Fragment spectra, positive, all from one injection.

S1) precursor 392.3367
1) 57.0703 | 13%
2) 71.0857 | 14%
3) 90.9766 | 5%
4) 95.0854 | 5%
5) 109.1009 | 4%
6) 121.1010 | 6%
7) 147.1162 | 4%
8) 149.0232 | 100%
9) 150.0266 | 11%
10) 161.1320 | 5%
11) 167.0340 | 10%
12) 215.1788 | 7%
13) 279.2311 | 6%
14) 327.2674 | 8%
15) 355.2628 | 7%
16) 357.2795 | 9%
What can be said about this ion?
Small ions: 121.1010 C9H13+, 95.0854 C7H11+, 71.0857 C5H11+, 57.0703 C4H9+. Retention 4.4 min.

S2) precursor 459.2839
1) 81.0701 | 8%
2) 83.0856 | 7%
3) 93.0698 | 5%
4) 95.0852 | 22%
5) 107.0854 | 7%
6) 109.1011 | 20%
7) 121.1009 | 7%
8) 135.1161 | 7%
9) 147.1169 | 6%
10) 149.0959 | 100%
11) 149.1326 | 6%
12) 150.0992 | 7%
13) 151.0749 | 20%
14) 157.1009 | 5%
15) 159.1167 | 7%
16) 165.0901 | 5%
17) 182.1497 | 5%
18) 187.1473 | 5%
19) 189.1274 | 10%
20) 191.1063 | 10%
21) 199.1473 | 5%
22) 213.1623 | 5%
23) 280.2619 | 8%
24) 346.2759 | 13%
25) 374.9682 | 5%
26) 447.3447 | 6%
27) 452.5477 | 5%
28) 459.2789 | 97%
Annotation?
Small ions: 159.1167 C12H15+, 149.1326 C11H17+, 147.1169 C11H15+, 135.1161 C10H15+, 121.1009 C9H13+, 109.1011 C8H13+, 107.0854 C8H11+, 95.0852 C7H11+, 93.0698 C7H9+, 83.0856 C6H11+, 81.0701 C6H9+. Tentative formulas, best first: C26H39N2O5+, score 0.16. Retention 4.4 min.

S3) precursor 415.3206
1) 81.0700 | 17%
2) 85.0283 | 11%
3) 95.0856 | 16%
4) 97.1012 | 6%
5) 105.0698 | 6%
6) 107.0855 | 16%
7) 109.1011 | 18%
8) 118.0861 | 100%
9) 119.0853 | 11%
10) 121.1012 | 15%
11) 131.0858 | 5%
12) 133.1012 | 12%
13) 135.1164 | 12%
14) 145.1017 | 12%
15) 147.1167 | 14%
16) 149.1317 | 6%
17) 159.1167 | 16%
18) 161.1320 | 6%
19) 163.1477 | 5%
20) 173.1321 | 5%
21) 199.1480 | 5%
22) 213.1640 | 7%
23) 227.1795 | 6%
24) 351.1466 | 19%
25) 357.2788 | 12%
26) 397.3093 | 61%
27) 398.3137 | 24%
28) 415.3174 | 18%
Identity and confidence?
C27H43O3+; most likely C27H46O5 as [M+H-2H2O]+. No structure assigned. Likely class: Steroids and steroid derivatives. A better scan would help confirm this. Confidence 0.77. Retention 4.4 min.
Assigned peaks: 81.0700 = C6H9+; 85.0283 = C4H5O2+; 95.0856 = C7H11+; 97.1012 = C7H13+; 105.0698 = C8H9+; 107.0855 = C8H11+; 109.1011 = C8H13+; 119.0853 = C9H11+; 121.1012 = C9H13+; 131.0858 = C10H11+; 133.1012 = C10H13+; 135.1164 = C10H15+; 145.1017 = C11H13+; 147.1167 = C11H15+; 149.1317 = C11H17+; 159.1167 = C12H15+; 161.1320 = C12H17+; 163.1477 = C12H19+; 173.1321 = C13H17+; 199.1480 = C15H19+; 213.1640 = C16H21+; 227.1795 = C17H23+ (C10H20O3 lost); 357.2788 = C24H37O2+ (C3H6O lost); 397.3093 = C27H41O2+ (H2O lost); 415.3174 = C27H43O3+ precursor
Ranked candidates: 1beta,3alpha,7alpha-trihydroxy-5beta-cholestan-26-oic acid, CC(CCCC(C)C1CCC2C3C(O)CC4CC(O)CC(O)C4(C)C3CCC12C)C(=O)O as [M+H-2H2O]+: 0.07; delta7-Dafachronic acid, CC(CCCC(C)C1CCC2C3=CCC4CC(=O)CCC4(C)C3CCC21C)C(=O)O as [M+H]+: 0.05; CC(CCCC(C)C1CC(O)C2C3C(O)CC4CC(O)CCC4(C)C3CCC12C)C(=O)O as [M+H-2H2O]+: 0.04; none of these: 0.84

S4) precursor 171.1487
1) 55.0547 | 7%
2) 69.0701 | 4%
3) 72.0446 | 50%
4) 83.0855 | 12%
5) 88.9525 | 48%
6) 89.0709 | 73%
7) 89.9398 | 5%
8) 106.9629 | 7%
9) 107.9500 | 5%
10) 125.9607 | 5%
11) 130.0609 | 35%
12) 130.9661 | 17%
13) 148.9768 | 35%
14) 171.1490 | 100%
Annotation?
C9H19N2O+; most likely C9H18N2O as [M+H]+. No structure assigned. Confidence 0.87. Retention 4.4 min.
Assigned peaks: 55.0547 = C4H7+ (C5H12N2O lost); 69.0701 = C5H9+ (C4H10N2O lost); 72.0446 = C3H6NO+ (C6H13N lost); 83.0855 = C6H11+ (C3H8N2O lost); 89.0709 = C3H9N2O+ (C6H10 lost); 171.1490 = C9H19N2O+ precursor
Ranked candidates for C9H18N2O [M+H]+: 3-Cyclohexyl-1,1-dimethylurea, CN(C)C(=O)NC1CCCCC1: 0.31; 1-Cyclohexyl-3-ethylurea, CCNC(=O)NC1CCCCC1: 0.04; none of these: 0.65

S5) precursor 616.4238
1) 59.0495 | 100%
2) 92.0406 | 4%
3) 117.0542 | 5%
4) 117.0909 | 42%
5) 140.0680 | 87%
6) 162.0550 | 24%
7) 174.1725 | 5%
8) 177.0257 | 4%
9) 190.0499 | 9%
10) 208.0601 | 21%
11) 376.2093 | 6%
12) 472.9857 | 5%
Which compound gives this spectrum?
Ion formula probably C29H62NO12+. A better scan would help confirm this. Confidence 0.66. Retention 4.4 min.
Assigned peaks: 59.0495 = C3H7O+; 117.0542 = C5H9O3+; 117.0909 = C6H13O2+; 162.0550 = C9H8NO2+; 190.0499 = C10H8NO3+; 208.0601 = C10H10NO4+

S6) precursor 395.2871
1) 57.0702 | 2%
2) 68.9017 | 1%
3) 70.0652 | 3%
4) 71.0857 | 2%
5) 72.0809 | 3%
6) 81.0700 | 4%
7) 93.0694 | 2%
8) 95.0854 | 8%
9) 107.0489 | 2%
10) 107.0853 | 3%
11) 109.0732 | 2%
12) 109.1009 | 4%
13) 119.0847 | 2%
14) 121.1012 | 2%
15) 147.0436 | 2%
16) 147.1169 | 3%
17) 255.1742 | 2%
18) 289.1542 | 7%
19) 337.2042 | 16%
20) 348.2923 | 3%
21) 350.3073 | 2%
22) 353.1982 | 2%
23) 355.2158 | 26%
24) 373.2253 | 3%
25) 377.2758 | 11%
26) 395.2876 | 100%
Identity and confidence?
Ion formula probably C22H39N2O4+. A better scan would help confirm this. Retention 4.5 min.

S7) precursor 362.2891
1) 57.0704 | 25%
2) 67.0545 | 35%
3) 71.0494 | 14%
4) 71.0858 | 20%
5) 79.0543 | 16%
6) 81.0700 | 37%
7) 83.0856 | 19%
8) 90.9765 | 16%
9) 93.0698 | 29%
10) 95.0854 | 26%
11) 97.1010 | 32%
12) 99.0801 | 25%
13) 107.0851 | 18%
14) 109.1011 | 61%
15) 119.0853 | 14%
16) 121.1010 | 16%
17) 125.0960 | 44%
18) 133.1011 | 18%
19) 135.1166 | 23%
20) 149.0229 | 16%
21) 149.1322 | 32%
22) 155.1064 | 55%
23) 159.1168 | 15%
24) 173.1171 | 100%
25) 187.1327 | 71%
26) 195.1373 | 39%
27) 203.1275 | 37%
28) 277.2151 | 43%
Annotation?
C19H40NO5+; most likely C19H36O5 as [M+NH4]+. No structure assigned. Confidence 0.97. Retention 4.5 min.
Assigned peaks: 57.0704 = C4H9+; 67.0545 = C5H7+; 71.0494 = C4H7O+; 71.0858 = C5H11+; 79.0543 = C6H7+; 81.0700 = C6H9+; 83.0856 = C6H11+; 93.0698 = C7H9+; 95.0854 = C7H11+; 97.1010 = C7H13+; 99.0801 = C6H11O+; 107.0851 = C8H11+; 109.1011 = C8H13+; 119.0853 = C9H11+; 121.1010 = C9H13+; 125.0960 = C8H13O+; 133.1011 = C10H13+; 135.1166 = C10H15+; 149.1322 = C11H17+; 155.1064 = C9H15O2+; 159.1168 = C12H15+; 173.1171 = C9H17O3+ (C10H23NO2 lost); 187.1327 = C10H19O3+ (C9H21NO2 lost); 195.1373 = C12H19O2+ (C7H21NO3 lost); 203.1275 = C10H19O4+ (C9H21NO lost); 277.2151 = C18H29O2+ (CH11NO3 lost)

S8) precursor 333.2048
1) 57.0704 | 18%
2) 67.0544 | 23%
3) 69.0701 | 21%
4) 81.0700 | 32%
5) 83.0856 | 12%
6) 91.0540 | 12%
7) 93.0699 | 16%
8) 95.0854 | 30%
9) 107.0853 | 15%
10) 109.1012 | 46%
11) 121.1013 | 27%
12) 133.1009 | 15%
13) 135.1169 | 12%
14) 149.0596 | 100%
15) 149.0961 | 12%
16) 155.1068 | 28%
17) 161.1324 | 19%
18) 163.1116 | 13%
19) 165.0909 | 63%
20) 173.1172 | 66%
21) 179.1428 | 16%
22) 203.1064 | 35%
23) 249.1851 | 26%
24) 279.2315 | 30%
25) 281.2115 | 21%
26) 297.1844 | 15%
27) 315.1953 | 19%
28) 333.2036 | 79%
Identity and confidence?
C20H29O4+; most likely C20H28O4 as [M+H]+. No structure assigned. Confidence 0.87. Retention 4.5 min.
Assigned peaks: 57.0704 = C4H9+; 67.0544 = C5H7+; 69.0701 = C5H9+; 81.0700 = C6H9+; 83.0856 = C6H11+; 91.0540 = C7H7+; 93.0699 = C7H9+; 95.0854 = C7H11+; 107.0853 = C8H11+; 109.1012 = C8H13+; 121.1013 = C9H13+; 133.1009 = C10H13+; 135.1169 = C10H15+ (C10H14O4 lost); 149.0596 = C9H9O2+ (C11H20O2 lost); 149.0961 = C10H13O+ (C10H16O3 lost); 155.1068 = C9H15O2+ (C11H14O2 lost); 161.1324 = C12H17+ (C8H12O4 lost); 163.1116 = C11H15O+ (C9H14O3 lost); 165.0909 = C10H13O2+ (C10H16O2 lost); 173.1172 = C9H17O3+ (C11H12O lost); 179.1428 = C12H19O+ (C8H10O3 lost); 203.1064 = C13H15O2+ (C7H14O2 lost); 249.1851 = C16H25O2+ (C4H4O2 lost); 297.1844 = C20H25O2+ (2 H2O lost); 315.1953 = C20H27O3+ (H2O lost); 333.2036 = C20H29O4+ precursor

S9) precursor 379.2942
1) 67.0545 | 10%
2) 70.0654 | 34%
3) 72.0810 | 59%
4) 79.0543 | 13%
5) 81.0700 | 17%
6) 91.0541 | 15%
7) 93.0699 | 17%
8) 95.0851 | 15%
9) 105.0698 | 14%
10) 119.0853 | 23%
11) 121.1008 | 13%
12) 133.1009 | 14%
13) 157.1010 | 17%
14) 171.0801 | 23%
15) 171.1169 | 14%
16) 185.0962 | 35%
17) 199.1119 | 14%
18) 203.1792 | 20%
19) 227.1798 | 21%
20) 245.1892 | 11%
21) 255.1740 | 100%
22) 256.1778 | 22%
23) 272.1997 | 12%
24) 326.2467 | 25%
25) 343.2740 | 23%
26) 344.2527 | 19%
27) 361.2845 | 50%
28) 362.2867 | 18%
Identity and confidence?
C22H39N2O3+; most likely C22H38N2O3 as [M+H]+. No structure assigned. Confidence 0.88. Retention 4.5 min.
Assigned peaks: 67.0545 = C5H7+; 70.0654 = C4H8N+; 72.0810 = C4H10N+; 79.0543 = C6H7+; 81.0700 = C6H9+; 91.0541 = C7H7+; 93.0699 = C7H9+; 95.0851 = C7H11+; 105.0698 = C8H9+; 119.0853 = C9H11+; 121.1008 = C9H13+; 133.1009 = C10H13+; 157.1010 = C12H13+; 171.0801 = C12H11O+; 171.1169 = C13H15+; 185.0962 = C13H13O+ (C9H26N2O2 lost); 199.1119 = C14H15O+ (C8H24N2O2 lost); 203.1792 = C15H23+ (C7H16N2O3 lost); 245.1892 = C17H25O+ (C5H14N2O2 lost); 326.2467 = C22H32NO+ (2 H2O + NH3 lost); 343.2740 = C22H35N2O+ (2 H2O lost); 361.2845 = C22H37N2O2+ (H2O lost)

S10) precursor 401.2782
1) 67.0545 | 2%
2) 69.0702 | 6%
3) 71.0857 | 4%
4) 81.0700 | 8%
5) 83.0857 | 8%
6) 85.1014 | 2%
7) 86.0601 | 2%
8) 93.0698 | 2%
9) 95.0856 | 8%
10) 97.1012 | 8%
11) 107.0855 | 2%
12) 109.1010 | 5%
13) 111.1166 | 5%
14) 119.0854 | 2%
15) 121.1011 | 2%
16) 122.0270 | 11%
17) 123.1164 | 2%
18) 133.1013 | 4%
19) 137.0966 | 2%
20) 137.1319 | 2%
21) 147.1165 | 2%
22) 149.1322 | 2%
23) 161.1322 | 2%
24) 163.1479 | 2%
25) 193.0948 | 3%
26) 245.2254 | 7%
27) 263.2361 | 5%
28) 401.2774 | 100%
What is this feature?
C22H38N2NaO3+; most likely C22H38N2O3 as [M+Na]+. No structure assigned. Another ion of the same compound would help confirm this. Confidence 0.79. Retention 4.5 min.
Assigned peaks: 67.0545 = C5H7+; 69.0702 = C5H9+; 71.0857 = C5H11+; 81.0700 = C6H9+; 83.0857 = C6H11+; 85.1014 = C6H13+; 86.0601 = C4H8NO+; 93.0698 = C7H9+; 95.0856 = C7H11+; 97.1012 = C7H13+; 107.0855 = C8H11+; 109.1010 = C8H13+; 111.1166 = C8H15+; 119.0854 = C9H11+; 121.1011 = C9H13+; 123.1164 = C9H15+; 133.1013 = C10H13+; 137.0966 = C9H13O+; 137.1319 = C10H17+; 147.1165 = C11H15+; 149.1322 = C11H17+; 161.1322 = C12H17+; 163.1479 = C12H19+; 193.0948 = C8H14N2NaO2+; 245.2254 = C18H29+ (C4H9N2NaO3 lost); 401.2774 = C22H38N2NaO3+ precursor

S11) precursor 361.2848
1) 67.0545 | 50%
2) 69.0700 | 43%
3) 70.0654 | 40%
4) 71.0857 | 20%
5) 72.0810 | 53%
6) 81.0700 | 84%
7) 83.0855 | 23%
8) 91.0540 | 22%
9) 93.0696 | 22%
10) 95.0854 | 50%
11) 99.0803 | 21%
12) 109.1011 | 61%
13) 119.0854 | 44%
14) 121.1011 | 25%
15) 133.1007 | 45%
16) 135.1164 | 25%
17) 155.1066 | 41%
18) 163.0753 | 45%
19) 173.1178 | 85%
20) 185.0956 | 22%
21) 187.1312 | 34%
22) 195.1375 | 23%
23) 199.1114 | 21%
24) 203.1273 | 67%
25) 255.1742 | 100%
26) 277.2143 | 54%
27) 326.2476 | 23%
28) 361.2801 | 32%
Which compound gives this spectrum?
Neutral losses: H2O + NH3 to 326.2476. Small ions: 135.1164 C10H15+, 133.1007 C10H13+, 121.1011 C9H13+, 119.0854 C9H11+, 109.1011 C8H13+, 95.0854 C7H11+, 93.0696 C7H9+, 91.0540 C7H7+, 83.0855 C6H11+, 81.0700 C6H9+, 72.0810 C4H10N+, 71.0857 C5H11+, 70.0654 C4H8N+, 69.0700 C5H9+, 67.0545 C5H7+. Commonly read as 91.0540 (benzyl or tropylium), 70.0654 (proline immonium), though other structures fit. Retention 4.5 min.

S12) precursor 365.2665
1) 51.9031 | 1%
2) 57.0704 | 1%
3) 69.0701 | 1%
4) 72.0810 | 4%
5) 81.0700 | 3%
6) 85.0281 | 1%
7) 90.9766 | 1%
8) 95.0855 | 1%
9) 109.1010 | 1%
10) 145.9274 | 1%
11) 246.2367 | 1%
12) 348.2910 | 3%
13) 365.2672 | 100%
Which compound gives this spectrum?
Ion formula probably C22H37O4+. A better scan would help confirm this. Retention 4.5 min.

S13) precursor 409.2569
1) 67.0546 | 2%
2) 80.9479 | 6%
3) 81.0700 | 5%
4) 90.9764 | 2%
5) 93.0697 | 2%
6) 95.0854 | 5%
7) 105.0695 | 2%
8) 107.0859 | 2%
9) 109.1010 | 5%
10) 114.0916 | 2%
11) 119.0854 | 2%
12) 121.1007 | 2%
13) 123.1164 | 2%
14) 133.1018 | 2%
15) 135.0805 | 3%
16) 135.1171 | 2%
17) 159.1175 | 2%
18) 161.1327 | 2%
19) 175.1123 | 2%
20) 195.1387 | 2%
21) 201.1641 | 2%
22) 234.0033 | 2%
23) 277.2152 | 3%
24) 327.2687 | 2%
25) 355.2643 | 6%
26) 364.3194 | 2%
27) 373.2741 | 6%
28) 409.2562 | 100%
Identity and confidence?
Neutral losses: C5H8O4 to 277.2152. Small ions: 161.1327 C12H17+, 159.1175 C12H15+, 135.1171 C10H15+, 133.1018 C10H13+, 123.1164 C9H15+, 121.1007 C9H13+, 119.0854 C9H11+, 114.0916 C6H12NO+, 109.1010 C8H13+, 107.0859 C8H11+, 105.0695 C8H9+, 95.0854 C7H11+, 93.0697 C7H9+, 81.0700 C6H9+, 67.0546 C5H7+. Retention 4.6 min.

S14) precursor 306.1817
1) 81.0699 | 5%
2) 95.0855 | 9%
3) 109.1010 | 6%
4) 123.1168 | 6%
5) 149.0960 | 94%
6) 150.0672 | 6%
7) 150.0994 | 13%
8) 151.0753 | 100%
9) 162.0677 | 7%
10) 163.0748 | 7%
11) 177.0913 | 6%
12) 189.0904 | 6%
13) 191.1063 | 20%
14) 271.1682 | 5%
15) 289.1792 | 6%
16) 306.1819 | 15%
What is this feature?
Tentative formulas, best first: C16H24N3O3+, score 0.71. Top candidate: [M+H]+ of C16H23N3O3. Assuming C16H24N3O3+: peaks explained: 191.1063 C12H15O2+, 189.0904 C12H13O2+, 177.0913 C11H13O2+, 163.0748 C10H11O2+, 151.0753 C9H11O2+, 149.0960 C10H13O+, 123.1168 C9H15+, 109.1010 C8H13+, 95.0855 C7H11+, 81.0699 C6H9+. Retention 4.6 min.

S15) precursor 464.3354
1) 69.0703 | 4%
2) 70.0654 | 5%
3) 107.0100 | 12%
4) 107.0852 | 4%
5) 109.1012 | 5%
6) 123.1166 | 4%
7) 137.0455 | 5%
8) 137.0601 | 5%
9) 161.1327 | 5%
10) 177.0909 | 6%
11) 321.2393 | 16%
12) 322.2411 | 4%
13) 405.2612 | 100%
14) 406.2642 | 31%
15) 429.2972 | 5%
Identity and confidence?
C25H47NNaO5+; most likely C25H47NO5 as [M+Na]+. No structure assigned. Confidence 0.94. Retention 4.6 min.
Assigned peaks: 69.0703 = C5H9+; 70.0654 = C4H8N+; 107.0100 = C4H4NaO2+; 107.0852 = C8H11+; 109.1012 = C8H13+; 123.1166 = C9H15+; 137.0601 = C8H9O2+; 161.1327 = C12H17+; 177.0909 = C11H13O2+; 321.2393 = C18H34NaO3+ (C7H13NO2 lost); 405.2612 = C22H38NaO5+ (C3H9N lost)

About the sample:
Source: Mus musculus
Instrument: Q Exactive
Preparation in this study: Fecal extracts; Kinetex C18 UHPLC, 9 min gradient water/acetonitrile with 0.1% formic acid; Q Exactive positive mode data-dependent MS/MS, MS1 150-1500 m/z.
Method: C18 UHPLC, Q Exactive, positive mode
Strain: C57BL/6N
Material: feces
Project: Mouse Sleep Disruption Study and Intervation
